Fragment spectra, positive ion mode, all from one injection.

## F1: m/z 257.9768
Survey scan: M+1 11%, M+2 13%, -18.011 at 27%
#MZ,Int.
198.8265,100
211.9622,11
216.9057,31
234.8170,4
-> Reads as inorganic or metal-containing ion. (p = 0.65). Retention 609 s. CE 35.

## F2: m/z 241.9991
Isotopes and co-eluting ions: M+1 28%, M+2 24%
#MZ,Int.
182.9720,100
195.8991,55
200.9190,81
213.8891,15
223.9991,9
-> Reads as inorganic or metal-containing ion. (p = 0.80). Retention 609 s. CE 35.

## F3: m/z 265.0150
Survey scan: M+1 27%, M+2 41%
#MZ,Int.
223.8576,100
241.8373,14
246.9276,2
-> Reads as inorganic or metal-containing ion. This scan alone may not settle the call. (p = 0.78). Retention 611 s. CE 35.

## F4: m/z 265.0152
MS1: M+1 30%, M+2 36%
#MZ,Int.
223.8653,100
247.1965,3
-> Reads as inorganic or metal-containing ion. This scan alone may not settle the call. (p = 0.78). Retention 616 s. CE 35.

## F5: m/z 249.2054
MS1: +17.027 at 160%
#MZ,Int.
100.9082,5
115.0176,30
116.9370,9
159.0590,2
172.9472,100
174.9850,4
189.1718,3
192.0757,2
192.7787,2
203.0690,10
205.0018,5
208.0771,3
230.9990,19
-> Composition C13H29O4+; not identified further. This scan alone may not settle the call. Much of the strong signal is not assigned to this ion. Retention 619 s. CE 35.

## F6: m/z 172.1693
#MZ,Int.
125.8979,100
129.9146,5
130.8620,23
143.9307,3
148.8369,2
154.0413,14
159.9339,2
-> Ion formula probably C10H22NO+. Much of the strong signal is not assigned to this ion. The spectrum may be mixed. Retention 619 s. CE 35.

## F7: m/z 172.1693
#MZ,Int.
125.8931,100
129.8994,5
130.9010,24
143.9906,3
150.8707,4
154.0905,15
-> Ion formula probably C10H22NO+. Much of the strong signal is not assigned to this ion. The spectrum may be mixed. Retention 621 s. CE 35.

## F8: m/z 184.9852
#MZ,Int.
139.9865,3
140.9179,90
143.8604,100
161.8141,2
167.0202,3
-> Reads as inorganic or metal-containing ion. (p = 0.65) The spectrum may be mixed. Retention 625 s. CE 35.

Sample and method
Listed for the study as a whole: Petroselinum crispum, blank sample
Mass spectrometer: LTQ-FT (Thermo Fisher Scientific)
This injection: organism: Petroselinum crispum; cultivar: Paramount; tissue: shoot
Title: LC-MS analysis of parsley
